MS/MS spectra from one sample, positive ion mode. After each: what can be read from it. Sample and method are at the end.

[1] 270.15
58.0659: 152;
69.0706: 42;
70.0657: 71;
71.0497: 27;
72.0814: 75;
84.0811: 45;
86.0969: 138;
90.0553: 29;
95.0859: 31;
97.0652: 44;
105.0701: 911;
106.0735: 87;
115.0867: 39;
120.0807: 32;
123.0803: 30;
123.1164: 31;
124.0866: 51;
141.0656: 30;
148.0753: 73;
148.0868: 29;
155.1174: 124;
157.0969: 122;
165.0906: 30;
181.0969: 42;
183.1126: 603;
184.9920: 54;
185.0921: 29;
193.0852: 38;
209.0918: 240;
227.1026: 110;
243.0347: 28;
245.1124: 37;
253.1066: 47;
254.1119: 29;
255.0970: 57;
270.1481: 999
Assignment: Low-mass fragments fit 105.0701 C8H9+, 86.0969 C5H12N+, 72.0814 C4H10N+, 70.0657 C4H8N+, 58.0659 C3H8N+. Possible markers: 86.0969 (leucine or isoleucine immonium). No formula scored well. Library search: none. RT = 9.6 min

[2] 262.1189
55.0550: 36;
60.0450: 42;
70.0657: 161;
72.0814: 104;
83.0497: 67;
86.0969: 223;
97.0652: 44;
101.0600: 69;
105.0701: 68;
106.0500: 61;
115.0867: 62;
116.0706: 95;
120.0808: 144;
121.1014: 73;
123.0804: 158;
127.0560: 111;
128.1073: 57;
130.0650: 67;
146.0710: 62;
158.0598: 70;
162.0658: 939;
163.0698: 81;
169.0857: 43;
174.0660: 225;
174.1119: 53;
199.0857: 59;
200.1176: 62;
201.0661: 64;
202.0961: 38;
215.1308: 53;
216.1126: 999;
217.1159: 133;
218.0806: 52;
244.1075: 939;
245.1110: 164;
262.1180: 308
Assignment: Low-mass fragments fit 146.0710 C8H8N3+, 130.0650 C9H8N+, 128.1073 C7H14NO+, 121.1014 C9H13+, 120.0808 C8H10N+, 116.0706 C5H10NO2+, 115.0867 C5H11N2O+, 106.0500 C3H8NO3+, 105.0701 C8H9+, 101.0600 C5H9O2+, 86.0969 C5H12N+, 83.0497 C5H7O+, 72.0814 C4H10N+, 70.0657 C4H8N+. Possible markers: 86.0969 (leucine or isoleucine immonium), 70.0657 (proline immonium). No formula scored well. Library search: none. RT = 9.5 min

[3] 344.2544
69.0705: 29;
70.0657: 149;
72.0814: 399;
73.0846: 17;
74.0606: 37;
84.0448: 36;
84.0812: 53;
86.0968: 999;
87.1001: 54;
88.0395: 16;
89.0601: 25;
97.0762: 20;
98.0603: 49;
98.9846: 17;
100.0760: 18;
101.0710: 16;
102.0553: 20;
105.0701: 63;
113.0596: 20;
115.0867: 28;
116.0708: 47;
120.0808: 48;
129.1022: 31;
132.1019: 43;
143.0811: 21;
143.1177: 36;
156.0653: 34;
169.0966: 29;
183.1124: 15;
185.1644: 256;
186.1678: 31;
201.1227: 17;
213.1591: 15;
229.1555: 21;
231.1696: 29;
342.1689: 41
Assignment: Low-mass fragments fit 105.0701 C8H9+, 86.0968 C5H12N+, 84.0812 C5H10N+, 72.0814 C4H10N+, 70.0657 C4H8N+. Possible markers: 86.0968 (leucine or isoleucine immonium). No formula scored well. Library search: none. RT = 9.7 min

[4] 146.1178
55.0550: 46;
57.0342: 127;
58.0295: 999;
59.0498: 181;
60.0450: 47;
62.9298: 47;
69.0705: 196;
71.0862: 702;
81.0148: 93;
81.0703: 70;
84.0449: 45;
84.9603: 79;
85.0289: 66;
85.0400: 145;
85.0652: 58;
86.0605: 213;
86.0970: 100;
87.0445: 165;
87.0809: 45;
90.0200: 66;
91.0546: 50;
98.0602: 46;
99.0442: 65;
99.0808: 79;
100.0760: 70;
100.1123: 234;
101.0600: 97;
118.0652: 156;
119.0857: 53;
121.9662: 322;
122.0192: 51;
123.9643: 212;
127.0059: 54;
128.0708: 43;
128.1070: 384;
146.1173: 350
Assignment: Low-mass fragments fit 101.0600 C5H9O2+, 100.1123 C6H14N+, 100.0760 C5H10NO+, 99.0808 C6H11O+, 87.0445 C4H7O2+, 86.0970 C5H12N+, 86.0605 C4H8NO+, 85.0652 C5H9O+, 71.0862 C5H11+, 69.0705 C5H9+, 59.0498 C3H7O+, 58.0295 C2H4NO+, 57.0342 C3H5O+. No formula scored well. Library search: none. RT = 9.5 min

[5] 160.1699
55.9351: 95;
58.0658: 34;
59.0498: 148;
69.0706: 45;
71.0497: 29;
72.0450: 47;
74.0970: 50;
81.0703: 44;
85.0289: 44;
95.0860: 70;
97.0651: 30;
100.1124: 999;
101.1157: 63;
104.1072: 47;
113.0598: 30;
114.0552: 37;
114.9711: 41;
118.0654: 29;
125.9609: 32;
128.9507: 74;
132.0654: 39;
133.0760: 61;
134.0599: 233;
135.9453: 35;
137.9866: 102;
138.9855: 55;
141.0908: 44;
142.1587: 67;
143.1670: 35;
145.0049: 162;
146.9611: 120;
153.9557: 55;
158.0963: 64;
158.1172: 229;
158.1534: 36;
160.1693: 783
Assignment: Low-mass fragments fit 142.1587 C9H20N+, 100.1124 C6H14N+, 74.0970 C4H12N+, 59.0498 C3H7O+. No formula scored well. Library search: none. RT = 9.6 min

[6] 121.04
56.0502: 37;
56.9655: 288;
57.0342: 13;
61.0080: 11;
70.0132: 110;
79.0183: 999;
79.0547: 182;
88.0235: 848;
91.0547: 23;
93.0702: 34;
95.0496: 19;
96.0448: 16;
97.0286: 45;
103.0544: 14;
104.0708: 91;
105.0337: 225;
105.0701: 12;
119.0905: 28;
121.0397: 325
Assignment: Low-mass fragments fit 79.0183 C5H3O+. No formula scored well. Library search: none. RT = 9.7 min

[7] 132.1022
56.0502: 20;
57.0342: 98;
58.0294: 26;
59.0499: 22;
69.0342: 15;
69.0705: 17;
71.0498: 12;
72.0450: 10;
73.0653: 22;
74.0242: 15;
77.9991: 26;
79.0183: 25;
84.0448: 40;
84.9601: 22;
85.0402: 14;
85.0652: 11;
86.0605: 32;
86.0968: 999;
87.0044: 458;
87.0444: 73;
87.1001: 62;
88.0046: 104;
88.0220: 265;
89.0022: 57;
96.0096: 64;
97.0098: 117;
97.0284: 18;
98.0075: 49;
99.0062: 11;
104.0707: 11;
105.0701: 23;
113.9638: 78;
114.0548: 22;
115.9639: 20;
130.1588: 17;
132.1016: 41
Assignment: Low-mass fragments fit 87.0444 C4H7O2+, 86.0968 C5H12N+, 57.0342 C3H5O+. Possible markers: 86.0968 (leucine or isoleucine immonium). No formula scored well. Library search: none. RT = 9.7 min

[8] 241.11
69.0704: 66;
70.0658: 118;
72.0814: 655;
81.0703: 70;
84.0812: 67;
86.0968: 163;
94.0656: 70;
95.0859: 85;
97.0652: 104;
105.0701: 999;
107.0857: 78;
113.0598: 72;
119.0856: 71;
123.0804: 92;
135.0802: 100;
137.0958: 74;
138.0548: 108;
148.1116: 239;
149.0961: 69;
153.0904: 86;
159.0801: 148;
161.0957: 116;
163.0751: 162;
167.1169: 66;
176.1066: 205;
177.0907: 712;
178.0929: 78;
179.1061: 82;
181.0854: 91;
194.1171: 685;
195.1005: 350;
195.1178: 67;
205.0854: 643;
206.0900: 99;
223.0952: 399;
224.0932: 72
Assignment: Low-mass fragments fit 119.0856 C9H11+, 107.0857 C8H11+, 105.0701 C8H9+, 97.0652 C6H9O+, 95.0859 C7H11+, 94.0656 C6H8N+, 86.0968 C5H12N+, 84.0812 C5H10N+, 81.0703 C6H9+, 72.0814 C4H10N+, 70.0658 C4H8N+, 69.0704 C5H9+. Possible markers: 86.0968 (leucine or isoleucine immonium). No formula scored well. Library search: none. RT = 9.7 min

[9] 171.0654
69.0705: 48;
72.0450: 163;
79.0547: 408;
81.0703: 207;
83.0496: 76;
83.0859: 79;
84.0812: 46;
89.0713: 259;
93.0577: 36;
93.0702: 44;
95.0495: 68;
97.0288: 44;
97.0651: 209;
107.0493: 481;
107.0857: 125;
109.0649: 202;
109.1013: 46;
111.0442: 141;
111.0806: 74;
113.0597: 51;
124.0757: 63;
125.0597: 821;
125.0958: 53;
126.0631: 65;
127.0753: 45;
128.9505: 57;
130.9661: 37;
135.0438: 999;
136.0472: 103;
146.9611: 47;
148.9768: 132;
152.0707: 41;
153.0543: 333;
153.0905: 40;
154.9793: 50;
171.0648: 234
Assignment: Low-mass fragments fit 111.0806 C7H11O+, 111.0442 C6H7O2+, 109.0649 C7H9O+, 107.0493 C7H7O+, 97.0651 C6H9O+, 95.0495 C6H7O+, 89.0713 C3H9N2O+, 83.0859 C6H11+, 83.0496 C5H7O+, 81.0703 C6H9+, 79.0547 C6H7+. No formula scored well. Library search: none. RT = 9.7 min

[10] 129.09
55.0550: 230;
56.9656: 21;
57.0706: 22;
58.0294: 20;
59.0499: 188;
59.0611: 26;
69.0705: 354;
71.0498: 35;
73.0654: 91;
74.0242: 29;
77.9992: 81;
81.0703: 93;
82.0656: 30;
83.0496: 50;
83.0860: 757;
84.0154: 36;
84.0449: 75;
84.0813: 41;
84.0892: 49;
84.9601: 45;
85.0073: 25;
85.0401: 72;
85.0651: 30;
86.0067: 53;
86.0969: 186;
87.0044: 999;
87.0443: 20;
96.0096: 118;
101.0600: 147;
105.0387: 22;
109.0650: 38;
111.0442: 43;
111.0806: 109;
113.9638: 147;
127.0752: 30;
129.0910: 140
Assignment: Low-mass fragments fit 111.0806 C7H11O+, 101.0600 C5H9O2+, 85.0401 C3H5N2O+, 84.0449 C4H6NO+, 83.0860 C6H11+, 81.0703 C6H9+, 73.0654 C4H9O+, 69.0705 C5H9+, 59.0499 C3H7O+, 55.0550 C4H7+. No formula scored well. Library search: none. RT = 9.6 min

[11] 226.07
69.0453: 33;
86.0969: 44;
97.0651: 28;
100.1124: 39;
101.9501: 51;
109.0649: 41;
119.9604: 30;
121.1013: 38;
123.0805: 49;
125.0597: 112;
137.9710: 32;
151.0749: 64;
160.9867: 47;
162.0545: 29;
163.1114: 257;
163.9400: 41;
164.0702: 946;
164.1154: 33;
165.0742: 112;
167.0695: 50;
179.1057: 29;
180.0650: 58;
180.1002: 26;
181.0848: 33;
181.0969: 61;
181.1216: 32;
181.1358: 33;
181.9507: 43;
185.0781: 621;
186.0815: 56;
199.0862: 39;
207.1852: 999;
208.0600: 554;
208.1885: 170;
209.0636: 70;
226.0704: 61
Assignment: Low-mass fragments fit 125.0597 C7H9O2+. No formula scored well. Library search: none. RT = 9.6 min

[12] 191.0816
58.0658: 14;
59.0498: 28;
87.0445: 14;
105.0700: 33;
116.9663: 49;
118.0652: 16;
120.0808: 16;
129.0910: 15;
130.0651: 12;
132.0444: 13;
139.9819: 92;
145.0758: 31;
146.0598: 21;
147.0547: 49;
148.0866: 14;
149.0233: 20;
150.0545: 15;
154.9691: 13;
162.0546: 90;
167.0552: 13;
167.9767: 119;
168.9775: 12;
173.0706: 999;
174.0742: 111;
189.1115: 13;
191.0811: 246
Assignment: No formula scored well. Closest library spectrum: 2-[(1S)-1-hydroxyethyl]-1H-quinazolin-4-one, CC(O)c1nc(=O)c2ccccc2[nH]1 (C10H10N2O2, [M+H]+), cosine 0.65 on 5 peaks; too weak to name it. RT = 9.7 min

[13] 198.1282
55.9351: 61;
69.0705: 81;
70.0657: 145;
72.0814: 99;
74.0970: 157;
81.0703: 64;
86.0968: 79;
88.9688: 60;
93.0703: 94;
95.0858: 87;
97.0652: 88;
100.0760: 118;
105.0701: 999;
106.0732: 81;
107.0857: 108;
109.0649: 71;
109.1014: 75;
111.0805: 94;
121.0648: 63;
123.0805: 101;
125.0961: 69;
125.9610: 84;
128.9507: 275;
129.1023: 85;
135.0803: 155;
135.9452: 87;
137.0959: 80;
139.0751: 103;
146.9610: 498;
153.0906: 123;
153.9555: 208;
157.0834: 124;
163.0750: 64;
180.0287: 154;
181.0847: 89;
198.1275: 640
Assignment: Low-mass fragments fit 105.0701 C8H9+, 93.0703 C7H9+, 74.0970 C4H12N+. No formula scored well. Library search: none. RT = 9.6 min

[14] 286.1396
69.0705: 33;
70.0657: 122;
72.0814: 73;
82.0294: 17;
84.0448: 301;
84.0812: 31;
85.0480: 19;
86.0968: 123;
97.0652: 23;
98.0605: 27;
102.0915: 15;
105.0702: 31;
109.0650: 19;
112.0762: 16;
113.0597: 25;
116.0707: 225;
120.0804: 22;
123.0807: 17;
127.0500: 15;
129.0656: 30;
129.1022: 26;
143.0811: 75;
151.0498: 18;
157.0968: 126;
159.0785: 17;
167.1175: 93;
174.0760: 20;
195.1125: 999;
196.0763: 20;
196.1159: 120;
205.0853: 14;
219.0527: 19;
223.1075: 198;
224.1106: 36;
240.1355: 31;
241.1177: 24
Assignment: Low-mass fragments fit 143.0811 C6H11N2O2+, 116.0707 C5H10NO2+, 86.0968 C5H12N+, 84.0448 C4H6NO+, 72.0814 C4H10N+, 70.0657 C4H8N+. Possible markers: 84.0448 (glutamate or glutamine fragment). No formula scored well. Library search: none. RT = 9.7 min

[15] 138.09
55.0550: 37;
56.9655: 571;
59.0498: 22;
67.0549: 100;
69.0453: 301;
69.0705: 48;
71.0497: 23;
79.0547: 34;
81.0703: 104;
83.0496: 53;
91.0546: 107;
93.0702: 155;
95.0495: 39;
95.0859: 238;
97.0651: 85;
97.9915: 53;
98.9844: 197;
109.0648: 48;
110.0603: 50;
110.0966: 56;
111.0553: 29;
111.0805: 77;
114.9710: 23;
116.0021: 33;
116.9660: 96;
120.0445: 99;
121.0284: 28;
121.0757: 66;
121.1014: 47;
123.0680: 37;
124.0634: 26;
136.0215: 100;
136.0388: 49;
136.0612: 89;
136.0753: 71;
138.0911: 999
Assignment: Low-mass fragments fit 111.0805 C7H11O+, 110.0966 C7H12N+, 110.0603 C6H8NO+, 109.0648 C7H9O+, 97.0651 C6H9O+, 95.0859 C7H11+, 95.0495 C6H7O+, 93.0702 C7H9+, 91.0546 C7H7+, 83.0496 C5H7O+, 81.0703 C6H9+, 79.0547 C6H7+, 69.0705 C5H9+, 69.0453 C3H5N2+, 67.0549 C5H7+, 55.0550 C4H7+. Possible markers: 91.0546 (benzyl or tropylium). No formula scored well. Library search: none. RT = 9.6 min

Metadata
Source: Nostoc punctiforme
Instrument: Q Exactive
Preparation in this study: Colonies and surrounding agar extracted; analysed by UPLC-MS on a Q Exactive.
This injection: medium: BG110 agar (no nitrogen); extract: colony and surrounding agar; genotype: wild type; strain: ATCC 29133 (PCC 73102)
Study: Nostoc punctiforme ATCC 29133
MassIVE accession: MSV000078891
